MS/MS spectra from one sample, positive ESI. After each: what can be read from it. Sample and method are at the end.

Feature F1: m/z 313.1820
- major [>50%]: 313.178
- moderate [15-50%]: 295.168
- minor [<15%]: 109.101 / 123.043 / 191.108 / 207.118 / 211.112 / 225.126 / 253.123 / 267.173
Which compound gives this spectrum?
Likely formula C20H24O3 ([M+H]+, ion C20H25O3+). RT 5.2 min.
Fragment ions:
  109.101 = C8H13+
  123.043 = C7H7O2+ (C13H18O lost)
  191.108 = C12H15O2+ (C8H10O lost)
  207.118 = C16H15+ (C4H10O3 lost)
  211.112 = C15H15O+ (C5H10O2 lost)
  225.126 = C16H17O+ (C4H8O2 lost)
  253.123 = C17H17O2+ (C3H8O lost)
  267.173 = C19H23O+ (CH2O2 lost)
  313.178 = C20H25O3+ (precursor)

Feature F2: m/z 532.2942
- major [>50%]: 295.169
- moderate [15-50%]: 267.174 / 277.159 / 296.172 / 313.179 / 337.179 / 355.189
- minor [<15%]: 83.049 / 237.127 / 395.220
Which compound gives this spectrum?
Likely formula C29H38O8 ([M+NH4]+, ion C29H42NO8+). A better scan would help confirm this. RT 5.2 min.
Fragment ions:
  83.049 = C5H7O+
  237.127 = C17H17O+
  267.174 = C19H23O+
  277.159 = C20H21O+
  313.179 = C20H25O3+
  337.179 = C22H25O3+ (C7H17NO5 lost)
  355.189 = C22H27O4+ (C7H15NO4 lost)
  395.220 = C25H31O4+ (C4H11NO4 lost)

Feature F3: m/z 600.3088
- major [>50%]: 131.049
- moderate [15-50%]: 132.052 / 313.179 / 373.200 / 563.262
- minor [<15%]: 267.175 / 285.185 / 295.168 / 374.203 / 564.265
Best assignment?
Likely formula C33H40O9 ([M+NH4]+, ion C33H44NO9+). The selected precursor is its M+2 isotope peak. RT 4.8 min.

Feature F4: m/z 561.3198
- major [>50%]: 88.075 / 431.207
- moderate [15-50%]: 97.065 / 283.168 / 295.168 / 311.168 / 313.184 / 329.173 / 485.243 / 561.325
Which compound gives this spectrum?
Low-mass fragments fit 88.075 C4H10NO+. RT 5.1 min.

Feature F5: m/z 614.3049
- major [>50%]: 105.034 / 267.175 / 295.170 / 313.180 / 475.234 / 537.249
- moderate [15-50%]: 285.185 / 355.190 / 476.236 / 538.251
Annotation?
Candidate ion formulas, none certain: C30H49NO10P+, score 0.09. RT 5.2 min.

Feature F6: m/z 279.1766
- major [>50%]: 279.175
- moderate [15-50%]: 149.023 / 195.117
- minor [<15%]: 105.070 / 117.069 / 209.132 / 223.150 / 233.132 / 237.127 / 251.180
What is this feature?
Mass differences fit CO to 251.180, C3H6 to 237.127, C2H6O to 233.132. RT 4.8 min.

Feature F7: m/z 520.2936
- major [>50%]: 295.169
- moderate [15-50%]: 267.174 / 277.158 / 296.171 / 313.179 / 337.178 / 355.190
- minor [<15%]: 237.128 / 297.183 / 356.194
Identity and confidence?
Likely formula C28H38O8 ([M+NH4]+, ion C28H42NO8+). Class: Prenol lipids. RT 5.1 min.
Fragment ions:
  237.128 = C17H17O+
  267.174 = C19H23O+
  277.158 = C20H21O+
  297.183 = C20H25O2+
  313.179 = C20H25O3+
  355.190 = C22H27O4+ (C6H15NO4 lost)

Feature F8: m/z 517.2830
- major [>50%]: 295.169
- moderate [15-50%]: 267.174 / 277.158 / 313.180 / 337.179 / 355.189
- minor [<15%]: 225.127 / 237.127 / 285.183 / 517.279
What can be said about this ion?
Candidate ion formulas, none certain: C29H41O8+, score 0.10. RT 5.0 min.

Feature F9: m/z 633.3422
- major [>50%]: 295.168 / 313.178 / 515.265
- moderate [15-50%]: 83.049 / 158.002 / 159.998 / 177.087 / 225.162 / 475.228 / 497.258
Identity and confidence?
Tentative composition C33H49N2O10+. Another ion of the same compound would help confirm this. RT 5.0 min.
Fragment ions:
  83.049 = C5H7O+
  177.087 = C6H13N2O4+
  225.162 = C17H21+

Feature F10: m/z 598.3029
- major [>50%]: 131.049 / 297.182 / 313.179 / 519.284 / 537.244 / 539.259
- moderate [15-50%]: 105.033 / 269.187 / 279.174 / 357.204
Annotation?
Ion formula C33H44NO9+; adduct and structure open. A better scan would help confirm this. RT 4.9 min.
Fragment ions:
  105.033 = C7H5O+
  131.049 = C9H7O+
  269.187 = C19H25O+
  279.174 = C20H23O+
  297.182 = C20H25O2+
  313.179 = C20H25O3+
  357.204 = C22H29O4+
  537.244 = C31H37O8+ (C2H7NO lost)
  539.259 = C31H39O8+ (C2H5NO lost)

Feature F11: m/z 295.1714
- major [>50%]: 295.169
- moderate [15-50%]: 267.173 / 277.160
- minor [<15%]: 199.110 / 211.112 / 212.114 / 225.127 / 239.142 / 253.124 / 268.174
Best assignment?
Tentative composition C20H23O2+. RT 4.8 min.
Fragment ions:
  199.110 = C14H15O+ (C6H8O lost)
  211.112 = C15H15O+ (C5H8O lost)
  225.127 = C16H17O+ (C4H6O lost)
  239.142 = C17H19O+ (C3H4O lost)
  253.124 = C17H17O2+ (C3H6 lost)
  267.173 = C19H23O+ (CO lost)
  277.160 = C20H21O+ (H2O lost)

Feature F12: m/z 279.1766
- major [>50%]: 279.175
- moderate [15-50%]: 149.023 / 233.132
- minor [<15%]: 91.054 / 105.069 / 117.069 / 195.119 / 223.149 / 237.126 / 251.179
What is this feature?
Mass differences fit C2H6O to 233.132. RT 4.6 min.

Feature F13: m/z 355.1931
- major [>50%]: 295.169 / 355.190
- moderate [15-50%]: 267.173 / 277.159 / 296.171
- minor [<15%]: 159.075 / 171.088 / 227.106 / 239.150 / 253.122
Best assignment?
Tentative composition C22H27O4+. RT 4.9 min.
Fragment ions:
  227.106 = C15H15O2+ (C7H12O2 lost)
  253.122 = C17H17O2+ (C5H10O2 lost)
  267.173 = C19H23O+ (C3H4O3 lost)
  277.159 = C20H21O+ (C2H6O3 lost)
  355.190 = C22H27O4+ (precursor)

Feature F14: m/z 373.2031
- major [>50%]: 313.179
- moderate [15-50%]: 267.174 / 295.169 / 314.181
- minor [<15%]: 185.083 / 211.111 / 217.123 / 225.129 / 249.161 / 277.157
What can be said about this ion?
Tentative composition C22H29O5+. RT 5.0 min.
Fragment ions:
  185.083 = C9H13O4+ (C13H16O lost)
  211.111 = C15H15O+ (C7H14O4 lost)
  217.123 = C14H17O2+ (C8H12O3 lost)
  225.129 = C16H17O+ (C6H12O4 lost)
  249.161 = C19H21+ (C3H8O5 lost)
  267.174 = C19H23O+ (C3H6O4 lost)
  277.157 = C20H21O+ (C2H8O4 lost)
  313.179 = C20H25O3+ (C2H4O2 lost)

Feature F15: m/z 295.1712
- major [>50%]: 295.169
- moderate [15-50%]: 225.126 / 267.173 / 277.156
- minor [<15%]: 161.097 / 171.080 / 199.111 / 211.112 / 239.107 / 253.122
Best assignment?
Tentative composition C20H23O2+. RT 4.8 min.
Fragment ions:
  161.097 = C11H13O+ (C9H10O lost)
  171.080 = C12H11O+ (C8H12O lost)
  199.111 = C14H15O+ (C6H8O lost)
  211.112 = C15H15O+ (C5H8O lost)
  225.126 = C16H17O+ (C4H6O lost)
  239.107 = C16H15O2+ (C4H8 lost)
  253.122 = C17H17O2+ (C3H6 lost)
  267.173 = C19H23O+ (CO lost)
  277.156 = C20H21O+ (H2O lost)

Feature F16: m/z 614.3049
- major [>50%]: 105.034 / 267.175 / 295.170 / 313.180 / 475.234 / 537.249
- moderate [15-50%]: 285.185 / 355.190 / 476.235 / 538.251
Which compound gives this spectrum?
Candidate ion formulas, none certain: C30H49NO10P+, score 0.08. RT 5.2 min.

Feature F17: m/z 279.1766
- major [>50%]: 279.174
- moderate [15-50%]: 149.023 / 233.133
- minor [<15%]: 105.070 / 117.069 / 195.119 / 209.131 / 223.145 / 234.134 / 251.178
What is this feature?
Tentative composition C20H23O+. May be an in-source fragment. RT 4.5 min.
Fragment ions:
  105.070 = C8H9+ (C12H14O lost)
  117.069 = C9H9+ (C11H14O lost)
  209.131 = C16H17+ (C4H6O lost)
  233.133 = C18H17+ (C2H6O lost)
  251.178 = C19H23+ (CO lost)
  279.174 = C20H23O+ (precursor)

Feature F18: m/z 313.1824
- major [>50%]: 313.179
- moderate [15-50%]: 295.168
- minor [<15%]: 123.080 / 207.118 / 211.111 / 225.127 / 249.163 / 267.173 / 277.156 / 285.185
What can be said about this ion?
Tentative composition C20H25O3+. RT 4.6 min.
Fragment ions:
  123.080 = C8H11O+ (C12H14O2 lost)
  207.118 = C16H15+ (C4H10O3 lost)
  211.111 = C15H15O+ (C5H10O2 lost)
  225.127 = C16H17O+ (C4H8O2 lost)
  249.163 = C19H21+ (CH2O2 + H2O lost)
  267.173 = C19H23O+ (CH2O2 lost)
  277.156 = C20H21O+ (2 H2O lost)
  285.185 = C19H25O2+ (CO lost)
  313.179 = C20H25O3+ (precursor)

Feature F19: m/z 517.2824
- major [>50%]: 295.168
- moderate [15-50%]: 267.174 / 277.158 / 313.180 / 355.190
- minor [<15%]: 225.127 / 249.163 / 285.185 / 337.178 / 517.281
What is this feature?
Candidate ion formulas, none certain: C29H41O8+, score 0.13. RT 5.0 min.

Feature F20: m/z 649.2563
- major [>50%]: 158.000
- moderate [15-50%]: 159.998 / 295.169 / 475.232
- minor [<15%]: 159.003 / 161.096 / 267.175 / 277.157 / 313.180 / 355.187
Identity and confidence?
Tentative composition C36H41O11+. A better scan would help confirm this. RT 4.8 min.
Fragment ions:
  161.096 = C11H13O+
  267.175 = C19H23O+
  277.157 = C20H21O+
  313.180 = C20H25O3+
  355.187 = C22H27O4+
  475.232 = C26H35O8+ (C10H6O3 lost)

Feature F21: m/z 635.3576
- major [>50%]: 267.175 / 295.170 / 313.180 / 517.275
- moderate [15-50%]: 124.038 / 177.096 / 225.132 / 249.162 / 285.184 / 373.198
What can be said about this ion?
Candidate ion formulas, none certain: C38H51O8+, score 0.28. RT 5.0 min.

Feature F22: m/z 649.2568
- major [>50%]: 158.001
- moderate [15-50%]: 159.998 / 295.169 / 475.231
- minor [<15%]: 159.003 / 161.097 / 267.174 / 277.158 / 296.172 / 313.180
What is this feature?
Tentative composition C36H41O11+. A better scan would help confirm this. RT 4.8 min.
Fragment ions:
  161.097 = C11H13O+
  267.174 = C19H23O+
  277.158 = C20H21O+
  313.180 = C20H25O3+

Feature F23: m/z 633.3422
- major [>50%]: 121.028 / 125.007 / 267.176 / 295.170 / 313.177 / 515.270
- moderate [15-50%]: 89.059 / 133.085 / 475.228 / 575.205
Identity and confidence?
Tentative composition C33H49N2O10+. Another ion of the same compound would help confirm this. RT 5.1 min.
Fragment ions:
  89.059 = C4H9O2+
  121.028 = C7H5O2+
  125.007 = C2H5O6+
  133.085 = C6H13O3+
  267.176 = C19H23O+
  515.270 = C28H39N2O7+ (C5H10O3 lost)

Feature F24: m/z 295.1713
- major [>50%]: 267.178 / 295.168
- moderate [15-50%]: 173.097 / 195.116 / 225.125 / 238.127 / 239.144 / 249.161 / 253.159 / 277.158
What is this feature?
Tentative composition C20H23O2+. RT 4.6 min.

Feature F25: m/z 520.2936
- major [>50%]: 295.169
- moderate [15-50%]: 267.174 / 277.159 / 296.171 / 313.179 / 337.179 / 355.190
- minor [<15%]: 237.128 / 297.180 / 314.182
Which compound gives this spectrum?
Likely formula C28H38O8 ([M+NH4]+, ion C28H42NO8+). Class: Prenol lipids. RT 5.1 min.
Fragment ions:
  237.128 = C17H17O+
  267.174 = C19H23O+
  277.159 = C20H21O+
  313.179 = C20H25O3+
  355.190 = C22H27O4+ (C6H15NO4 lost)

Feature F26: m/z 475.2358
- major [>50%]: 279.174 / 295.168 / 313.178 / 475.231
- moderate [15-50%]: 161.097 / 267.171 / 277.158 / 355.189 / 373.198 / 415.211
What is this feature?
Tentative composition C26H35O8+. A better scan would help confirm this. RT 5.2 min.
Fragment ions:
  161.097 = C11H13O+
  267.171 = C19H23O+
  277.158 = C20H21O+ (C6H14O7 lost)
  279.174 = C20H23O+ (C6H12O7 lost)
  313.178 = C20H25O3+ (C6H10O5 lost)
  355.189 = C22H27O4+ (C4H8O4 lost)
  373.198 = C22H29O5+ (C4H6O3 lost)
  415.211 = C24H31O6+ (C2H4O2 lost)
  475.231 = C26H35O8+ (precursor)

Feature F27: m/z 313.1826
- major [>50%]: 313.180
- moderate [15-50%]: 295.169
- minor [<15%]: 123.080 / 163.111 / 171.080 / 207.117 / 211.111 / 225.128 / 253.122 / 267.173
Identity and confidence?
Tentative composition C20H25O3+. RT 4.9 min.
Fragment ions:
  123.080 = C8H11O+ (C12H14O2 lost)
  163.111 = C11H15O+ (C9H10O2 lost)
  171.080 = C12H11O+ (C8H14O2 lost)
  207.117 = C16H15+ (C4H10O3 lost)
  211.111 = C15H15O+ (C5H10O2 lost)
  225.128 = C16H17O+ (C4H8O2 lost)
  253.122 = C17H17O2+ (C3H8O lost)
  267.173 = C19H23O+ (CH2O2 lost)
  313.180 = C20H25O3+ (precursor)

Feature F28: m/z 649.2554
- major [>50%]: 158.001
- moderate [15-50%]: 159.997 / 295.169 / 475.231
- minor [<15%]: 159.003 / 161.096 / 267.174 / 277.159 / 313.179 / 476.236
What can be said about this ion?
Unassigned. RT 4.7 min.

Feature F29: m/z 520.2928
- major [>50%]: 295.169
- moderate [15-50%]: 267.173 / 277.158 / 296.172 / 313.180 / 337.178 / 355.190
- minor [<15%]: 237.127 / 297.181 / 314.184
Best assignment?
Likely formula C28H38O8 ([M+NH4]+, ion C28H42NO8+). Class: Prenol lipids. RT 5.1 min.
Fragment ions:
  237.127 = C17H17O+
  267.173 = C19H23O+
  277.158 = C20H21O+
  297.181 = C20H25O2+
  313.180 = C20H25O3+
  355.190 = C22H27O4+ (C6H15NO4 lost)

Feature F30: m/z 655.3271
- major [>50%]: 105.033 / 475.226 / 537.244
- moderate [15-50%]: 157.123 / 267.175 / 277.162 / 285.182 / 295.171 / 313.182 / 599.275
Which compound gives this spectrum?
Candidate ion formulas, none certain: C40H47O8+, score 0.17. RT 5.0 min.

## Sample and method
Species: Euphorbia abdelkuri
Mass spectrometer: Maxis II q-TOF
Preparation in this study: Plant extracts analysed on a Maxis II q-TOF with MS2 acquisition; solvent blanks and pooled QC injections interspersed.
Study: Various plant parts
